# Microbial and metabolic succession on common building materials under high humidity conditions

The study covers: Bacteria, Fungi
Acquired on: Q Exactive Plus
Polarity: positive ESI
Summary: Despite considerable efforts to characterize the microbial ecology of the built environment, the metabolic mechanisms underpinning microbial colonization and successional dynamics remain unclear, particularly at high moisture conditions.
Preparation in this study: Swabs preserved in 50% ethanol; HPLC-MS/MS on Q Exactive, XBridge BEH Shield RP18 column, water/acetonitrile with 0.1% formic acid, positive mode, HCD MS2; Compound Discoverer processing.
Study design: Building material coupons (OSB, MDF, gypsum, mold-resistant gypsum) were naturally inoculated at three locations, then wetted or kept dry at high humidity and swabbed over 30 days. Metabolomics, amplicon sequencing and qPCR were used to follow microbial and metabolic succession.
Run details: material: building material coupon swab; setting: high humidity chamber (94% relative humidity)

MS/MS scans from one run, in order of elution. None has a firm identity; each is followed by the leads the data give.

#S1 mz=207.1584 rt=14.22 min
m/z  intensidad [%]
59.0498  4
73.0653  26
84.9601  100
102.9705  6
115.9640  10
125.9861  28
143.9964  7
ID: C10H23O4+; most likely C10H22O4 as [M+H]+. No structure assigned. Some main peaks are unassigned, so the spectrum may be mixed.

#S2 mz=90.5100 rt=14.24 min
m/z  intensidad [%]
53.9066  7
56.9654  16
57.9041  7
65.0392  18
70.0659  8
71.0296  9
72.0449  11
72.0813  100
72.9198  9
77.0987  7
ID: Formula: undetermined. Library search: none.

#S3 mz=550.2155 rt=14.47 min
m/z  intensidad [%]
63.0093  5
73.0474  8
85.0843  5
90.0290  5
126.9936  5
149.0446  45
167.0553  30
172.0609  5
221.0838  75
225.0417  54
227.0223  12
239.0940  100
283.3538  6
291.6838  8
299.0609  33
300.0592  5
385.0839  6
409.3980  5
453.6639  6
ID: Reads as siloxane background ion.

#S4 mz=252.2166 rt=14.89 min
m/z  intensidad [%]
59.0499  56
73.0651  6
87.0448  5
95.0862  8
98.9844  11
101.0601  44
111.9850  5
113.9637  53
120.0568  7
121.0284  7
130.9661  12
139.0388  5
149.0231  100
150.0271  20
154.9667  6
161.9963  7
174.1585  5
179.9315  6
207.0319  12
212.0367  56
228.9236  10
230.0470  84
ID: Formula: undetermined. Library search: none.
